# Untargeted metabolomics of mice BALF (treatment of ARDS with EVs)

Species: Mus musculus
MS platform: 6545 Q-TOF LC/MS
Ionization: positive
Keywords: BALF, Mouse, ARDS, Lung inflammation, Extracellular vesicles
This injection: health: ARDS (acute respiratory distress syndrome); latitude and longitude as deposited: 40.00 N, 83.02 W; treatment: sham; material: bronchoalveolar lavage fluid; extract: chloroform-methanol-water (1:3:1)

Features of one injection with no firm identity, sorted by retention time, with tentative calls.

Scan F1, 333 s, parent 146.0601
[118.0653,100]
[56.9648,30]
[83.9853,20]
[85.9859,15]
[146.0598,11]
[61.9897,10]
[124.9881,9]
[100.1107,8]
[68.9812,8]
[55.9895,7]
Ion formula probably C9H8NO+. Possibly formed in the source. (p = 0.86).
Fragment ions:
m/z 118.0653 C8H8N+ (CO lost)
m/z 146.0598 C9H8NO+ (precursor)

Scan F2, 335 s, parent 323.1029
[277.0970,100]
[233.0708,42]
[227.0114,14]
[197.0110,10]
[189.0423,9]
Likely metal adduct ion. (p = 0.70)

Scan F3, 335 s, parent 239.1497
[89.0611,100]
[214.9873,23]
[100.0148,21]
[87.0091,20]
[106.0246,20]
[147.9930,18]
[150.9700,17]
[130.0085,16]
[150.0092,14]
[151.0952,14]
Ion formula probably C10H23O6+.

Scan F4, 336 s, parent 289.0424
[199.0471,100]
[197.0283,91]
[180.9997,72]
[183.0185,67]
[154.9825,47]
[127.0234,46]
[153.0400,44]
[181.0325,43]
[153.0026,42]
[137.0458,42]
Formula candidates: C8H9N4O8+, score 0.26. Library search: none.

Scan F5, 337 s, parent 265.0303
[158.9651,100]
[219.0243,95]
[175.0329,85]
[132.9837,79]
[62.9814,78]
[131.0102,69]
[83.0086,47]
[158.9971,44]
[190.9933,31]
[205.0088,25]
Mass differences fit CH2O2 to 219.0243, C2H4O2 to 205.0088. Formula: undetermined. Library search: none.

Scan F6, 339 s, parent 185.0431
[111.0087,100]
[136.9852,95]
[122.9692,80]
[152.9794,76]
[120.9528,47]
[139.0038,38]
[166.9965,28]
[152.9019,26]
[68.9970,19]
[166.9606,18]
Formula: undetermined. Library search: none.

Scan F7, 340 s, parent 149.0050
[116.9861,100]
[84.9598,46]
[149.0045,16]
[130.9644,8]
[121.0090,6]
Likely inorganic or metal-containing ion. (p = 0.80)

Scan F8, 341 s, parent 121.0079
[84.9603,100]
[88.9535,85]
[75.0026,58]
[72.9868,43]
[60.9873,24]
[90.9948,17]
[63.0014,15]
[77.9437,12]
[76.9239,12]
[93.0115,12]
Likely inorganic or metal-containing ion. (p = 0.80)

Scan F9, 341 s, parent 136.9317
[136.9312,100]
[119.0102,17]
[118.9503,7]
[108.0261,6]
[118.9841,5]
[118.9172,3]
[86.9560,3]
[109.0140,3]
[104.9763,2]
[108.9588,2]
Likely inorganic or metal-containing ion. A better scan would help confirm this. (p = 0.77)

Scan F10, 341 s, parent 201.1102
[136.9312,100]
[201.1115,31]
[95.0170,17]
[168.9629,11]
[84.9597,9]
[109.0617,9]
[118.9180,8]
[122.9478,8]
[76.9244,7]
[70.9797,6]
Likely inorganic or metal-containing ion. (p = 0.80)

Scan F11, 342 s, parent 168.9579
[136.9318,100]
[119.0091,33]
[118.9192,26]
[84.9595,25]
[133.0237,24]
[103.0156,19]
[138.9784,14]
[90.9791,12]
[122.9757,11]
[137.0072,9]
Likely inorganic or metal-containing ion. (p = 0.80)

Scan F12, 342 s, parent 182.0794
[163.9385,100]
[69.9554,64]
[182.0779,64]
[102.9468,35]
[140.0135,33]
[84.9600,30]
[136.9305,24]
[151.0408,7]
Ion formula C7H13NNaO3+; adduct and structure open. Another ion of the same compound would help confirm this. Much of the strong signal is not assigned to this ion.

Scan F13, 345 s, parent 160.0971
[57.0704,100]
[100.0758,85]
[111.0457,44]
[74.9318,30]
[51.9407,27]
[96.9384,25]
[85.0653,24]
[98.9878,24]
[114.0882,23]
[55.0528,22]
Ion formula C7H14NO3+; adduct and structure open. Much of the strong signal is not assigned to this ion.

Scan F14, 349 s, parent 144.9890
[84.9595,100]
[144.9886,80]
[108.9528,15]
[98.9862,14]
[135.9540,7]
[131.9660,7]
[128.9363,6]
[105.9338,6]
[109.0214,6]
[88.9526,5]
Likely inorganic or metal-containing ion. (p = 0.80)

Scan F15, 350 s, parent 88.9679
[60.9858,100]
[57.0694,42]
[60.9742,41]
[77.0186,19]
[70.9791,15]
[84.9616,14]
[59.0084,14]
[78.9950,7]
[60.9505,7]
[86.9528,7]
Likely inorganic or metal-containing ion. (p = 0.80)

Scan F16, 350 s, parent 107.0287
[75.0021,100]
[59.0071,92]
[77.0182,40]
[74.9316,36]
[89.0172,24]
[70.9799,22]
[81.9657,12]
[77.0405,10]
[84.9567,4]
Mass differences fit H2O to 89.0172, CH2O to 77.0182, CH4O to 75.0021. Formula: undetermined. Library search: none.

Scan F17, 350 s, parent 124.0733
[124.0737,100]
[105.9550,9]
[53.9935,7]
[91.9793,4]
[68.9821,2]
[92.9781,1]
Ion formula probably C5H11NNaO+. Another ion of the same compound would help confirm this.

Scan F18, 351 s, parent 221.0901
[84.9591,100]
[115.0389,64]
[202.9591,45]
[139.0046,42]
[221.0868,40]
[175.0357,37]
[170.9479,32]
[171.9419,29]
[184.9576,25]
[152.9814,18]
Formula: undetermined. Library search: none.

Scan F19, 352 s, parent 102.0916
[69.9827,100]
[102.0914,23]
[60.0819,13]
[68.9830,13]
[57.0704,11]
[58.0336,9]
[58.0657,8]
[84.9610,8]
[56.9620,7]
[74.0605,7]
Ion formula C5H12NO+; adduct and structure open. Much of the strong signal is not assigned to this ion.

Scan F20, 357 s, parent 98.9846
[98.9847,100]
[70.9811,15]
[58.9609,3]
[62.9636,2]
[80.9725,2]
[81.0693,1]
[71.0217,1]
Mass differences fit 2 H2O to 62.9636. Formula: undetermined. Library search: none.

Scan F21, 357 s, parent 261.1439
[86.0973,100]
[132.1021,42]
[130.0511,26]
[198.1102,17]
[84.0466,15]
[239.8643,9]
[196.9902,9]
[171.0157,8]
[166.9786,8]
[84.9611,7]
Tentatively gamma-Glutamylleucine, CC(C)CC(NC(=O)CCC(N)C(=O)O)C(=O)O or a related isomer (C11H20N2O5, [M+H]+). Class: Carboxylic acids and derivatives. A better scan would help confirm this. (p = 0.54).
Candidates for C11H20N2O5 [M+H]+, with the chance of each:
gamma-Glutamylleucine, CC(C)CC(NC(=O)CCC(N)C(=O)O)C(=O)O, p=0.31
gamma-Glu-Ile, CCC(C)C(NC(=O)CCC(N)C(=O)O)C(=O)O, p=0.27
2-[[(4S)-4-amino-4-carboxybutanoyl]amino]hexanoic acid, CCCCC(NC(=O)CCC(N)C(=O)O)C(=O)O, p=0.03
not listed, p=0.39
Fragment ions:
m/z 86.0973 C5H12N+ (C6H9NO5 lost)
m/z 130.0511 C5H8NO3+ (C6H13NO2 lost)
m/z 132.1021 C6H14NO2+ (C5H7NO3 lost)

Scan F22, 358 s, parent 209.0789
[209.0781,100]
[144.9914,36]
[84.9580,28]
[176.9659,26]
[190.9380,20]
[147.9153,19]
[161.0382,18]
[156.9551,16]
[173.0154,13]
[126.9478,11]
Ion formula probably C9H14NaO4+. This spectrum alone may not be enough to confirm it. Much of the strong signal is not assigned to this ion.

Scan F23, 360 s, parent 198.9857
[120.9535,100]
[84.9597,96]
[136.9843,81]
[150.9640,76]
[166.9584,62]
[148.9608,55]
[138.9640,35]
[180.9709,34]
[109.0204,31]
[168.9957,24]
Mass differences fit CH4O to 166.9584, C2H4O2 to 138.9640. Formula: undetermined. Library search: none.

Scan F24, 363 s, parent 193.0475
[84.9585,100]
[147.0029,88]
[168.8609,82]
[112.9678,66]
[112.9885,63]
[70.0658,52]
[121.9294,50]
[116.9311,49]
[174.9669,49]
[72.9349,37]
Formula: undetermined. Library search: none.

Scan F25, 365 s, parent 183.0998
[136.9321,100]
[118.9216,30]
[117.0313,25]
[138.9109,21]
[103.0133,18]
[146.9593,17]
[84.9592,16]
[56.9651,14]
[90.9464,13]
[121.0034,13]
Formula: undetermined. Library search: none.

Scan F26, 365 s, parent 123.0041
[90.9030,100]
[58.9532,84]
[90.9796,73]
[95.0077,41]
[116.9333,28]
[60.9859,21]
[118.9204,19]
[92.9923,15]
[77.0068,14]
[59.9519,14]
Likely inorganic or metal-containing ion. A better scan would help confirm this. (p = 0.78)

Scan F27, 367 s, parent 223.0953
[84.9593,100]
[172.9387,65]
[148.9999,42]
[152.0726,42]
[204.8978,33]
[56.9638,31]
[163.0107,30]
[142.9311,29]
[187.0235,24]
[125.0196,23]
Formula: undetermined. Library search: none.

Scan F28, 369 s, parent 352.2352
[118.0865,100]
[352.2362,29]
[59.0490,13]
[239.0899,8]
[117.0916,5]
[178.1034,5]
Formula candidates: C16H34NO7+, score 0.44. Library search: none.

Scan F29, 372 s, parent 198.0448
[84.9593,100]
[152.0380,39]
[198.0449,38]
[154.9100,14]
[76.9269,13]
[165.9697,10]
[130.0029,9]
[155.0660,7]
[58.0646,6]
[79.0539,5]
Mass differences fit CH2O2 to 152.0380. Formula: undetermined. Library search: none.

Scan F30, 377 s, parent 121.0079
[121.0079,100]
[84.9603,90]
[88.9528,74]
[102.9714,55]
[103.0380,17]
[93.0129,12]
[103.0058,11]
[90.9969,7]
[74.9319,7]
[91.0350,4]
Likely inorganic or metal-containing ion. (p = 0.80)
